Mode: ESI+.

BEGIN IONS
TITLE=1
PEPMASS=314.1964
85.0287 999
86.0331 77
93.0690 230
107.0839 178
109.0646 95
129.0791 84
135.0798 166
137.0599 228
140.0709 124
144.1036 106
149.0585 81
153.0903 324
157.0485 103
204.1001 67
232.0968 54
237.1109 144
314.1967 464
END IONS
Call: Ion C16H28NO5+, likely [M+H]+ of C16H27NO5; structure open. Class: Fatty Acyls. RT = 113 s.
Fragment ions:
- 85.0287 = C4H5O2+
- 93.0690 = C7H9+
- 109.0646 = C7H9O+
- 135.0798 = C9H11O+ (C7H17NO4 lost)
- 137.0599 = C8H9O2+ (C8H19NO3 lost)
- 140.0709 = C7H10NO2+ (C9H18O3 lost)
- 153.0903 = C9H13O2+ (C7H15NO3 lost)
- 314.1967 = C16H28NO5+ (precursor)

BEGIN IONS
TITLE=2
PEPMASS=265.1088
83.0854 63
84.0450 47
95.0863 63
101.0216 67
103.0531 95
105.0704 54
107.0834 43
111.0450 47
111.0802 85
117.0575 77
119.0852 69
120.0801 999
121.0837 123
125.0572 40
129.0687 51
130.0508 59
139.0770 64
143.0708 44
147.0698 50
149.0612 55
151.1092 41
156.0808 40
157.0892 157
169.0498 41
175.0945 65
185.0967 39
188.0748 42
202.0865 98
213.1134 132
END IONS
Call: By mass alone: 119.0852 C9H11+, 111.0802 C7H11O+, 105.0704 C8H9+, 83.0854 C6H11+. RT = 174 s

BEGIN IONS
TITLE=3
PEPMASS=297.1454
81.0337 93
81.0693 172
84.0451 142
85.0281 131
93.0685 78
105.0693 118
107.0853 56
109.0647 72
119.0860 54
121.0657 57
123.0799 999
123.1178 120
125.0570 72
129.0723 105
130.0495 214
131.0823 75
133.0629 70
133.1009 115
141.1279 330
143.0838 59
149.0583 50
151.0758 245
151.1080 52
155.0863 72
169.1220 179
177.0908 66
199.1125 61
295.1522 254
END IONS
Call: Ranked ion formulas (unconfirmed): C14H21N2O5+ (63% of fragment height). By mass alone: 151.1080 C5H15N2O3+, 151.0758 C9H11O2+, 141.1279 C9H17O+, 133.1009 C10H13+, 130.0495 C5H8NO3+, 119.0860 C9H11+, 109.0647 C7H9O+, 107.0853 C8H11+, 105.0693 C8H9+, 85.0281 C4H5O2+, 81.0693 C6H9+, 81.0337 C5H5O+. RT = 210 s

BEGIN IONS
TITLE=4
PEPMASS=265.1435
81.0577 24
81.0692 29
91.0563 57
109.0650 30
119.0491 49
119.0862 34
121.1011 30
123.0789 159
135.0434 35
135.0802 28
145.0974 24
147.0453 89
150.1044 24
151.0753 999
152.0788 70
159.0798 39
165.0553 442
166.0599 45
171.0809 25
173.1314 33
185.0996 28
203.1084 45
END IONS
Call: Tentatively Gamma-CEHC, Cc1c(O)cc2c(c1C)OC(C)(CCC(=O)O)CC2 (C15H20O4, [M+H]+). RT = 232 s.
Ranked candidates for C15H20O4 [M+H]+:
- 0.51 Gamma-CEHC, Cc1c(O)cc2c(c1C)OC(C)(CCC(=O)O)CC2
- 0.08 Cc1cc(O)c(C)c2c1OC(C)(CCC(=O)O)CC2
- 0.03 Cc1cc2c(c(C)c1O)CCC(C)(C(C)C(=O)O)O2
- 0.03 COC(=O)CC1(C)CCc2c(OC)cc(C)cc2O1
- 0.35 something else
Fragment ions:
- 119.0491 = C8H7O+ (C7H14O3 lost)
- 151.0753 = C9H11O2+ (C6H10O2 lost)
- 165.0553 = C9H9O3+ (C6H12O lost)

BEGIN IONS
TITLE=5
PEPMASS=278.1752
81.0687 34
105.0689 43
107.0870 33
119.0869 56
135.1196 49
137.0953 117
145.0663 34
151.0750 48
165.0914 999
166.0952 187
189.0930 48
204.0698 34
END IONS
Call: Ion formula probably C16H24NO3+. This spectrum alone may not be enough to confirm it. RT = 232 s.
Fragment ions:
- 137.0953 = C9H13O+ (C7H11NO2 lost)
- 151.0750 = C9H11O2+ (C7H13NO lost)
- 165.0914 = C10H13O2+ (C6H11NO lost)

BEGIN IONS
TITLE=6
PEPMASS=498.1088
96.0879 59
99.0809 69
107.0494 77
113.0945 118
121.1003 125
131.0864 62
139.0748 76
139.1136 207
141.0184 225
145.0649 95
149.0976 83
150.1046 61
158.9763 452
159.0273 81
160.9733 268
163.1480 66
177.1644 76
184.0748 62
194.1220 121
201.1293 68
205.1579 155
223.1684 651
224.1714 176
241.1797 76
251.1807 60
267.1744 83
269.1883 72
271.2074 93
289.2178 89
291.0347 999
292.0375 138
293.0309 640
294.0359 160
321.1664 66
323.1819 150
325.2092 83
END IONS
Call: By mass alone: 163.1480 C12H19+, 141.0184 C6H5O4+, 107.0494 C7H7O+, 99.0809 C6H11O+. RT = 240 s

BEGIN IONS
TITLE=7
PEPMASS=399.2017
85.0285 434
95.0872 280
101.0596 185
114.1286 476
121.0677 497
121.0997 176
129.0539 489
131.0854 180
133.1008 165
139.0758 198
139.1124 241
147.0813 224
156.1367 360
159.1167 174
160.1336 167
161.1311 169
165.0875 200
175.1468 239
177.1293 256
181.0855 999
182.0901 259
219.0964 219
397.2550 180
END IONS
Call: Ion formula probably C20H31O8+. RT = 242 s

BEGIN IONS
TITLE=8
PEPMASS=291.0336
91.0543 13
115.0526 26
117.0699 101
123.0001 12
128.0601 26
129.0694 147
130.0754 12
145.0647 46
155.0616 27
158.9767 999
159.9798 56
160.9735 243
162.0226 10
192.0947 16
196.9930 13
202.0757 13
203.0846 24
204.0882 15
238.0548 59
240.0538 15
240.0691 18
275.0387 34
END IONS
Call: Ranked ion formulas (unconfirmed): C16H13Cl2O+ (59% of fragment height); C15H13ClO2P+ (59% of fragment height). The first would be C16H12Cl2O as [M+H]+. Under C16H13Cl2O+: peaks explained: 158.9767 C7H5Cl2+, 145.0647 C10H9O+, 129.0694 C10H9+, 117.0699 C9H9+. RT = 280 s

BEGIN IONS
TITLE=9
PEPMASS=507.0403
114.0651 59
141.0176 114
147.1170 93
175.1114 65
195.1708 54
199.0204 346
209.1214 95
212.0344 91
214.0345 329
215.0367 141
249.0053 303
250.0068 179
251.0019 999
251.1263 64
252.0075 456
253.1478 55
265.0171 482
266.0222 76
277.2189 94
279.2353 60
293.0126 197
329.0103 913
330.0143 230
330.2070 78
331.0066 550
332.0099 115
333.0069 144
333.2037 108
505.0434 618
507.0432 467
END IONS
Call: Precursor loses C6H8O6 to 331.0066. By mass alone: 147.1170 C11H15+. RT = 288 s

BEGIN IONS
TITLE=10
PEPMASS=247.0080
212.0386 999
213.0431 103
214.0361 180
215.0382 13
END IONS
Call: Ion formula probably C14H9Cl2+. RT = 297 s.
Fragment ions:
- 212.0386 = C14H9Cl+•

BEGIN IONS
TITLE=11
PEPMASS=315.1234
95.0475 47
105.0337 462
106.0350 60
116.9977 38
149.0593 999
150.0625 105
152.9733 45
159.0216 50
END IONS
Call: Likely Diethylene glycol dibenzoate, O=C(OCCOCCOC(=O)c1ccccc1)c1ccccc1 (C18H18O5, [M+H]+). RT = 355 s.
Ranked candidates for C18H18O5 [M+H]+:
- 0.83 Diethylene glycol dibenzoate, O=C(OCCOCCOC(=O)c1ccccc1)c1ccccc1
- 0.17 something else
Fragment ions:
- 105.0337 = C7H5O+ benzoyl
- 149.0593 = C9H9O2+ (piece *CCOC(=O)c1ccccc1)

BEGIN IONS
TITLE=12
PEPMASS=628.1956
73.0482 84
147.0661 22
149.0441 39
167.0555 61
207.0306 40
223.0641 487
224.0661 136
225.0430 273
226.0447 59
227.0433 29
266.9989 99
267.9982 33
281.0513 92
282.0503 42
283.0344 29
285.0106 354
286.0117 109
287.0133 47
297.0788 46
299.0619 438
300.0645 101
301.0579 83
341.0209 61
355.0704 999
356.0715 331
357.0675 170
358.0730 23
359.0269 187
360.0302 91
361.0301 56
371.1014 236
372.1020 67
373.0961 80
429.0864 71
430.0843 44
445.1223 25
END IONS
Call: Reads as siloxane background ion. RT = 529 s

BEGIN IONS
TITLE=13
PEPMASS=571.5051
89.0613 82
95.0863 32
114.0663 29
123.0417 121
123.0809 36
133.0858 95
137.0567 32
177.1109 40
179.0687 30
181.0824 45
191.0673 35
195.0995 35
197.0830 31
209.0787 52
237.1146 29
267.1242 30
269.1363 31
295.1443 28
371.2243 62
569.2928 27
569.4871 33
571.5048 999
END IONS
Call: By mass alone: 133.0858 C6H13O3+, 123.0809 C8H11O+, 114.0663 C4H8N3O+. RT = 619 s

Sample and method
Organism: Homo sapiens
Instrument: maXis
Treatment: storage in freezer for 3 months
Material: urine
Title: Urine Storage Study 5.16.22
